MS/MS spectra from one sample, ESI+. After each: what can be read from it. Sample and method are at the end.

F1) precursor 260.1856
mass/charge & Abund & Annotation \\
147.117 & 9 & C11H15+ \\
151.112 & 4 & C10H15O+ \\
158.105 & 4 &  \\
165.128 & 12 & C11H17O+ (loss of C2H9NO3) \\
169.122 & 5 & C10H17O2+ (loss of C3H9NO2) \\
172.119 & 5 &  \\
183.138 & 7 & C11H19O2+ (loss of C2H7NO2) \\
186.135 & 4 &  \\
193.122 & 58 & C12H17O2+ (loss of CH9NO2) \\
197.153 & 4 & C12H21O2+ (loss of CH5NO2) \\
200.115 & 9 &  \\
200.152 & 5 &  \\
202.078 & 100 &  \\
203.082 & 19 &  \\
211.133 & 40 & C12H19O3+ (loss of CH7NO) \\
214.130 & 4 &  \\
225.149 & 27 & C13H21O3+ (loss of H2O + NH3) \\
229.143 & 19 & C12H21O4+ (loss of CH5N) \\
242.126 & 5 &  \\
243.160 & 24 & C13H23O4+ (loss of NH3) \\
-> C13H26NO4+; most likely C13H22O4 as [M+NH4]+. No structure assigned. Elutes at 467 s.

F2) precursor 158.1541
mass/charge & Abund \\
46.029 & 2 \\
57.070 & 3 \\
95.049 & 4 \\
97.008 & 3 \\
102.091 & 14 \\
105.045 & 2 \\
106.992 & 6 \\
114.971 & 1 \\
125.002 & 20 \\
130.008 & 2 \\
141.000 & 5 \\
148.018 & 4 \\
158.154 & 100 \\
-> C9H20NO+; most likely C9H19NO as [M+H]+. No structure assigned. Elutes at 471 s.

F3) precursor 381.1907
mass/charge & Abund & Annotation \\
100.076 & 10 &  \\
109.065 & 9 & C7H9O+ \\
199.112 & 9 & C14H15O+ \\
202.078 & 100 &  \\
203.083 & 13 &  \\
229.123 & 11 & C15H17O2+ \\
233.117 & 11 & C14H17O3+ \\
243.102 & 12 &  \\
243.138 & 13 & C16H19O2+ \\
257.118 & 11 &  \\
261.112 & 14 & C15H17O4+ \\
261.149 & 10 & C16H21O3+ \\
271.133 & 13 & C17H19O3+ \\
275.128 & 9 & C16H19O4+ \\
289.143 & 10 & C17H21O4+ (loss of C3H8O3) \\
303.159 & 14 & C18H23O4+ (loss of C2H6O3) \\
307.154 & 10 & C17H23O5+ (loss of C3H6O2) \\
321.133 & 14 & C17H21O6+ (loss of C3H8O) \\
321.170 & 12 & C18H25O5+ (loss of C2H4O2) \\
331.155 & 14 & C19H23O5+ (loss of CH6O2) \\
349.164 & 18 & C19H25O6+ (loss of CH4O) \\
381.190 & 85 & precursor \\
-> C20H29O7+; most likely C20H28O7 as [M+H]+. No structure assigned. Elutes at 472 s.

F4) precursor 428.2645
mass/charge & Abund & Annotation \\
83.049 & 32 & C5H7O+ \\
95.049 & 16 & C6H7O+ \\
95.085 & 12 & C7H11+ \\
107.085 & 11 & C8H11+ \\
109.065 & 19 & C7H9O+ \\
123.080 & 17 & C8H11O+ \\
125.060 & 13 & C7H9O2+ \\
139.112 & 16 & C9H15O+ \\
140.107 & 12 & C8H14NO+ \\
157.086 & 17 & C8H13O3+ \\
165.091 & 98 & C10H13O2+ \\
179.143 & 12 & C12H19O+ \\
197.117 & 85 & C11H17O3+ \\
202.078 & 100 &  \\
203.082 & 20 &  \\
214.144 & 27 & C11H20NO3+ \\
215.128 & 19 & C11H19O4+ \\
221.117 & 12 & C13H17O3+ \\
254.175 & 14 & C14H24NO3+ \\
317.212 & 14 & C20H29O3+ \\
379.175 & 10 &  \\
392.243 & 22 & C22H34NO5+ (loss of 2 H2O) \\
-> C22H38NO7+; most likely C22H37NO7 as [M+H]+. No structure assigned. Elutes at 474 s.

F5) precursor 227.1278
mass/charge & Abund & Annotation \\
95.086 & 16 & C7H11+ \\
107.085 & 31 & C8H11+ \\
109.065 & 16 & C7H9O+ \\
109.101 & 15 & C8H13+ \\
121.101 & 44 & C9H13+ \\
123.080 & 27 & C8H11O+ \\
125.096 & 20 & C8H13O+ \\
135.081 & 18 & C9H11O+ (loss of C3H8O3) \\
149.096 & 55 & C10H13O+ (loss of C2H6O3) \\
153.091 & 100 & C9H13O2+ (loss of C3H6O2) \\
163.148 & 17 &  \\
167.107 & 47 & C10H15O2+ (loss of C2H4O2) \\
169.086 & 22 & C9H13O3+ (loss of C3H6O) \\
171.117 & 17 &  \\
181.122 & 17 & C11H17O2+ (loss of CH2O2) \\
195.102 & 29 & C11H15O3+ (loss of CH4O) \\
199.112 & 22 &  \\
202.078 & 88 &  \\
203.085 & 16 &  \\
209.117 & 23 & C12H17O3+ (loss of H2O) \\
209.154 & 46 &  \\
227.128 & 59 & precursor \\
-> C12H19O4+; most likely C12H18O4 as [M+H]+. No structure assigned. Elutes at 474 s.

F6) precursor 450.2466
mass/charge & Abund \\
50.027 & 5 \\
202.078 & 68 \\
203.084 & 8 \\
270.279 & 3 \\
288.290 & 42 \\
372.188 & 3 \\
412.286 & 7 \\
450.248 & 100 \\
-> C22H37NNaO7+; most likely C22H37NO7 as [M+Na]+. No structure assigned. Another ion of the same compound would help confirm this. Elutes at 474 s.

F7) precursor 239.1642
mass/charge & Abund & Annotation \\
95.049 & 60 & C6H7O+ \\
95.085 & 19 & C7H11+ \\
97.065 & 14 & C6H9O+ \\
109.065 & 17 & C7H9O+ \\
109.101 & 27 & C8H13+ \\
119.086 & 17 & C9H11+ \\
121.101 & 15 & C9H13+ \\
123.080 & 20 & C8H11O+ \\
135.117 & 16 & C10H15+ \\
147.117 & 16 & C11H15+ (loss of C3H8O3) \\
149.096 & 13 & C10H13O+ (loss of C4H10O2) \\
161.096 & 16 & C11H13O+ (loss of C3H10O2) \\
161.132 & 14 & C12H17+ (loss of C2H6O3) \\
165.091 & 16 & C10H13O2+ (loss of C4H10O) \\
175.148 & 31 & C13H19+ (loss of CH2O2 + H2O) \\
179.107 & 43 & C11H15O2+ (loss of C3H8O) \\
202.078 & 57 &  \\
207.102 & 87 &  \\
207.138 & 100 & C13H19O2+ (loss of CH4O) \\
221.117 & 14 &  \\
221.153 & 21 & C14H21O2+ (loss of H2O) \\
239.164 & 59 & precursor \\
-> C14H23O3+; most likely C14H22O3 as [M+H]+. No structure assigned. Elutes at 475 s.

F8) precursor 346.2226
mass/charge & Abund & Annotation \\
85.065 & 100 & C5H9O+ \\
111.044 & 5 & C6H7O2+ \\
137.096 & 5 & C9H13O+ \\
201.127 & 5 & C14H17O+ \\
202.078 & 84 &  \\
203.082 & 14 &  \\
219.138 & 7 & C14H19O2+ \\
229.123 & 7 & C15H17O2+ \\
237.148 & 14 & C14H21O3+ \\
247.133 & 13 & C15H19O3+ (loss of C2H13NO3) \\
262.144 & 15 & C15H20NO3+ (loss of C2H12O3) \\
265.143 & 46 & C15H21O4+ (loss of C2H11NO2) \\
279.158 & 11 & C16H23O4+ (loss of CH9NO2) \\
286.150 & 6 &  \\
297.169 & 6 & C16H25O5+ (loss of CH7NO) \\
314.176 & 16 &  \\
328.160 & 7 &  \\
-> Best ion formula, uncertain: C17H32NO6+. This spectrum alone may not be enough to confirm it. Elutes at 476 s.

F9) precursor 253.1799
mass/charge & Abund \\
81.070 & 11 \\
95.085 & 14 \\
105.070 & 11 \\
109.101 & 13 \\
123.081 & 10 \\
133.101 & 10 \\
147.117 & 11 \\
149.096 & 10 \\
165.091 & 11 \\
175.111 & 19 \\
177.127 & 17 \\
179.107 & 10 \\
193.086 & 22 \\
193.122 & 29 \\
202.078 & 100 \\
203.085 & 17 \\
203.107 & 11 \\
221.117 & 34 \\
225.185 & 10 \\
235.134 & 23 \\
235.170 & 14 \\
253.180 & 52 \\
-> C15H25O3+; most likely C15H24O3 as [M+H]+. No structure assigned. Elutes at 476 s.

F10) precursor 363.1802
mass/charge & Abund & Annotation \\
185.133 & 7 & C14H17+ \\
202.078 & 77 &  \\
203.081 & 11 &  \\
215.107 & 9 & C14H15O2+ \\
225.128 & 7 & C16H17O+ \\
229.122 & 9 & C15H17O2+ \\
243.102 & 7 & C15H15O3+ \\
243.138 & 11 & C16H19O2+ \\
257.117 & 8 & C16H17O3+ \\
257.153 & 12 & C17H21O2+ \\
271.133 & 9 & C17H19O3+ (loss of C3H8O3) \\
285.148 & 14 & C18H21O3+ (loss of C2H6O3) \\
289.143 & 9 & C17H21O4+ (loss of C3H6O2) \\
299.164 & 7 & C19H23O3+ (loss of CH2O2 + H2O) \\
303.122 & 10 & C17H19O5+ (loss of C3H8O) \\
303.157 & 14 &  \\
317.174 & 11 & C19H25O4+ (loss of CH2O2) \\
331.118 & 8 &  \\
331.154 & 15 & C19H23O5+ (loss of CH4O) \\
331.190 & 8 &  \\
345.170 & 13 & C20H25O5+ (loss of H2O) \\
363.179 & 100 & precursor \\
-> C20H27O6+; most likely C20H26O6 as [M+H]+. No structure assigned. Elutes at 478 s.

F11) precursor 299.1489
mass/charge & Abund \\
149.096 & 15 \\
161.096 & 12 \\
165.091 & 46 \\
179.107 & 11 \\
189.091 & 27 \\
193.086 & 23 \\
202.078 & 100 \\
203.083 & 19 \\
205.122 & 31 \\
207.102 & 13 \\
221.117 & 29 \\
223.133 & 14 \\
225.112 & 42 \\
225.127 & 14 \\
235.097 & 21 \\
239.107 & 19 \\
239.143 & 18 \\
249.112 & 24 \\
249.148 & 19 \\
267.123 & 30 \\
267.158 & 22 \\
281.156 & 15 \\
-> Neutral losses: CH4O to 267.123. Low-mass fragments fit 165.091 C10H13O2+, 149.096 C10H13O+. Elutes at 478 s.

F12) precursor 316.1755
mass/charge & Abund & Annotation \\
72.081 & 21 & C4H10N+ \\
86.096 & 14 & C5H12N+ \\
132.102 & 28 & C6H14NO2+ \\
146.118 & 10 & C7H16NO2+ \\
165.091 & 15 & C10H13O2+ \\
202.078 & 100 &  \\
203.083 & 15 &  \\
205.122 & 21 & C13H17O2+ \\
221.118 & 15 & C13H17O3+ (loss of C2H9NO3) \\
221.153 & 9 & C14H21O2+ (loss of CH5NO4) \\
224.165 & 13 & C13H22NO2+ (loss of C2H4O4) \\
225.112 & 20 & C12H17O4+ (loss of C3H9NO2) \\
235.096 & 18 & C13H15O4+ (loss of C2H11NO2) \\
249.112 & 22 & C14H17O4+ (loss of CH9NO2) \\
249.148 & 30 &  \\
256.191 & 17 &  \\
267.123 & 44 & C14H19O5+ (loss of CH7NO) \\
267.159 & 78 &  \\
284.186 & 25 &  \\
285.133 & 15 & C14H21O6+ (loss of CH5N) \\
299.149 & 21 & C15H23O6+ (loss of NH3) \\
299.185 & 14 &  \\
-> Best ion formula, uncertain: C15H26NO6+. Elutes at 479 s.

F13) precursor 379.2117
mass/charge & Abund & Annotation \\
149.060 & 16 & C9H9O2+ \\
202.078 & 100 &  \\
203.083 & 16 &  \\
203.106 & 14 & C13H15O2+ \\
227.107 & 13 &  \\
231.138 & 13 & C15H19O2+ \\
241.122 & 16 &  \\
245.117 & 12 & C15H17O3+ \\
259.133 & 18 & C16H19O3+ \\
273.112 & 20 &  \\
287.128 & 28 &  \\
301.143 & 15 & C18H21O4+ (loss of C3H10O2) \\
301.179 & 18 & C19H25O3+ (loss of C2H6O3) \\
305.137 & 19 &  \\
311.165 & 15 & C20H23O3+ (loss of CH8O3) \\
319.153 & 21 &  \\
329.138 & 13 &  \\
329.175 & 19 & C20H25O4+ (loss of CH6O2) \\
347.149 & 26 &  \\
347.186 & 12 & C20H27O5+ (loss of CH4O) \\
361.202 & 29 & C21H29O5+ (loss of H2O) \\
379.210 & 92 & precursor \\
-> Best ion formula, uncertain: C21H31O6+. Elutes at 479 s.

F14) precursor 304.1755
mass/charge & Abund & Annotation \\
113.060 & 100 & C6H9O2+ \\
202.078 & 28 &  \\
203.083 & 6 &  \\
-> Best ion formula, uncertain: C14H26NO6+. This spectrum alone may not be enough to confirm it. Elutes at 480 s.
Candidates for C14H22O6 [M+NH4]+, with the chance of each: C=C(C)C(=O)OCCOCCOCCOC(=O)C(=C)C, p=0.34; none of these, p=0.66

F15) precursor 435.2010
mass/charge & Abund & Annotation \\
173.096 & 4 & C12H13O+ \\
202.078 & 13 &  \\
215.106 & 5 & C14H15O2+ \\
283.132 & 4 & C18H19O3+ \\
288.289 & 5 &  \\
289.293 & 15 &  \\
297.148 & 6 & C19H21O3+ \\
301.143 & 5 & C18H21O4+ \\
315.159 & 5 & C19H23O4+ \\
325.143 & 6 & C20H21O4+ \\
339.159 & 5 & C21H23O4+ (loss of C2H8O4) \\
343.153 & 7 & C20H23O5+ (loss of C3H8O3) \\
357.170 & 7 & C21H25O5+ (loss of C2H6O3) \\
375.143 & 5 & C20H23O7+ (loss of C3H8O) \\
375.180 & 8 & C21H27O6+ (loss of C2H4O2) \\
385.163 & 5 &  \\
389.196 & 6 & C22H29O6+ (loss of CH2O2) \\
403.138 & 5 &  \\
403.175 & 11 & C22H27O7+ (loss of CH4O) \\
417.191 & 9 & C23H29O7+ (loss of H2O) \\
417.227 & 4 &  \\
435.199 & 100 & precursor \\
-> Best ion formula, uncertain: C23H31O8+. Elutes at 482 s.

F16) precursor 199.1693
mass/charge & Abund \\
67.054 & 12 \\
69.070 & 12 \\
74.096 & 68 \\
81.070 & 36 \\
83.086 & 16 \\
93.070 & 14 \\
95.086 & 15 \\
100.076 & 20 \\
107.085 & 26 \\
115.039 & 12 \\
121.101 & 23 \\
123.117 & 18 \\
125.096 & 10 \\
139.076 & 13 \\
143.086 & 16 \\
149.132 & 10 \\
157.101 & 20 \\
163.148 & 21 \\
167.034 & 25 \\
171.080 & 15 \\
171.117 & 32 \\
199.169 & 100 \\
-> Ion formula C12H23O2+; adduct and structure open. Elutes at 484 s.

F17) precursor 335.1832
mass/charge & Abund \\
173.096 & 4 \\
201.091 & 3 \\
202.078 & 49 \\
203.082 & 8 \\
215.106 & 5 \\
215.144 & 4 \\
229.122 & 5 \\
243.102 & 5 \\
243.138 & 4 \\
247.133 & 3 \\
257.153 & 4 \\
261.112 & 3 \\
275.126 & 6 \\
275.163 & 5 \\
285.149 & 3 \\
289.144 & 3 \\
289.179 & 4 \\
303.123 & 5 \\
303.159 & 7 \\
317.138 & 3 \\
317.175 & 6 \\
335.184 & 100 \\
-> Neutral losses: C2H4O2 to 275.163. Elutes at 484 s.

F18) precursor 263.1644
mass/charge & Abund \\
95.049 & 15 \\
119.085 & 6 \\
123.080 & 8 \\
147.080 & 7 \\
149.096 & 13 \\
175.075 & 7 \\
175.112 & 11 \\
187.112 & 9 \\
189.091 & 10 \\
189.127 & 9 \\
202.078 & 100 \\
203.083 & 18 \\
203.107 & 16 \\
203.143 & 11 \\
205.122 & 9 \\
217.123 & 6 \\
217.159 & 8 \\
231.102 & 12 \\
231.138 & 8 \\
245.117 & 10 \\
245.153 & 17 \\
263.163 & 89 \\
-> C16H23O3+; most likely C16H22O3 as [M+H]+. No structure assigned. Elutes at 485 s.

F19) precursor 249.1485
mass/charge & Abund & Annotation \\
111.044 & 7 & C6H7O2+ \\
119.086 & 8 & C9H11+ \\
121.065 & 15 & C8H9O+ \\
121.101 & 7 & C9H13+ \\
133.101 & 9 & C10H13+ \\
147.117 & 8 & C11H15+ \\
161.096 & 8 & C11H13O+ (loss of C4H8O2) \\
171.117 & 7 & C13H15+ (loss of C2H6O3) \\
175.075 & 8 & C11H11O2+ (loss of C4H10O) \\
175.112 & 10 & C12H15O+ (loss of C3H6O2) \\
185.133 & 9 & C14H17+ (loss of CH2O2 + H2O) \\
189.091 & 16 & C12H13O2+ (loss of C3H8O) \\
189.127 & 16 & C13H17O+ (loss of C2H4O2) \\
191.143 & 14 & C13H19O+ (loss of C2H2O2) \\
202.078 & 38 &  \\
203.143 & 10 & C14H19O+ (loss of CH2O2) \\
213.127 & 10 & C15H17O+ (loss of 2 H2O) \\
217.086 & 8 &  \\
217.122 & 7 & C14H17O2+ (loss of CH4O) \\
221.154 & 19 & C14H21O2+ (loss of CO) \\
231.138 & 24 & C15H19O2+ (loss of H2O) \\
249.148 & 100 & precursor \\
-> C15H21O3+; most likely C15H20O3 as [M+H]+. No structure assigned. Elutes at 486 s.

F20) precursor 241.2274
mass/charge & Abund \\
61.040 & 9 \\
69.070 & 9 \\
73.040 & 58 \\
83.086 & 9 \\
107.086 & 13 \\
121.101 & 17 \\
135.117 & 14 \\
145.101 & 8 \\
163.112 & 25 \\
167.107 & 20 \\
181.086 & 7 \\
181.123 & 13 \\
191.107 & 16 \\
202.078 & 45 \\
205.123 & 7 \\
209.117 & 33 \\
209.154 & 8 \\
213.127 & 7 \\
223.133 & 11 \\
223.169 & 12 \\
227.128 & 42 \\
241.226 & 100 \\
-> Ion formula C14H29N2O+; adduct and structure open. This scan alone may not settle the call. Elutes at 488 s.

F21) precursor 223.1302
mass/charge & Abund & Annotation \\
93.070 & 3 & C7H9+ \\
95.085 & 3 & C7H11+ \\
107.085 & 5 & C8H11+ \\
121.101 & 6 & C9H13+ \\
123.080 & 3 & C8H11O+ \\
135.080 & 4 & C9H11O+ (loss of C2H9NaO2) \\
135.117 & 3 & C10H15+ (loss of CH5NaO3) \\
145.101 & 4 & C11H13+ (loss of H7NaO3) \\
147.117 & 4 & C11H15+ (loss of H5NaO3) \\
149.023 & 5 &  \\
149.096 & 6 & C10H13O+ (loss of CH7NaO2) \\
149.132 & 5 & C11H17+ (loss of H3NaO3) \\
163.075 & 5 &  \\
163.112 & 13 & C11H15O+ (loss of H5NaO2) \\
163.148 & 4 &  \\
177.127 & 6 &  \\
191.107 & 7 &  \\
202.078 & 21 &  \\
203.082 & 4 &  \\
205.122 & 7 &  \\
205.158 & 5 &  \\
223.131 & 100 & precursor \\
-> Best ion formula, uncertain: C11H20NaO3+. This spectrum alone may not be enough to confirm it. Elutes at 488 s.

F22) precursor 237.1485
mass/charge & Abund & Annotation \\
81.070 & 14 & C6H9+ \\
95.085 & 16 & C7H11+ \\
107.086 & 15 & C8H11+ \\
109.065 & 13 & C7H9O+ \\
111.044 & 29 & C6H7O2+ \\
121.101 & 22 & C9H13+ \\
123.080 & 14 & C8H11O+ \\
135.080 & 16 & C9H11O+ \\
149.096 & 20 & C10H13O+ (loss of C4H8O2) \\
159.117 & 19 & C12H15+ (loss of C2H6O3) \\
163.075 & 13 & C10H11O2+ (loss of C4H10O) \\
163.112 & 19 & C11H15O+ (loss of C3H6O2) \\
177.091 & 37 & C11H13O2+ (loss of C3H8O) \\
177.128 & 36 & C12H17O+ (loss of C2H4O2) \\
179.107 & 17 & C11H15O2+ (loss of C3H6O) \\
181.159 & 16 & C12H21O+ (loss of C2O2) \\
191.143 & 15 & C13H19O+ (loss of CH2O2) \\
202.078 & 75 &  \\
205.086 & 18 &  \\
205.122 & 28 & C13H17O2+ (loss of CH4O) \\
219.138 & 24 & C14H19O2+ (loss of H2O) \\
237.148 & 100 & precursor \\
-> C14H21O3+; most likely C14H20O3 as [M+H]+. No structure assigned. Elutes at 488 s.

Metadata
Listed for the study as a whole: Synechococcus, environmental samples
Acquired on: Orbitrap Exploris 480
Preparation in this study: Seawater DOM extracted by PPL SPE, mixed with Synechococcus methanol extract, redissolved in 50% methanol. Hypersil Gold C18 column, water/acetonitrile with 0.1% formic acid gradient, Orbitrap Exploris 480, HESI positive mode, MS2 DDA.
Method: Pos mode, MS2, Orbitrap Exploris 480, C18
Material: DOM extract with medium algal extract (15 ug)
Project: DOM Interlab Ring Trial LCMS - Lab 26
Keywords: LCMS, DOM, Algal, Interlab
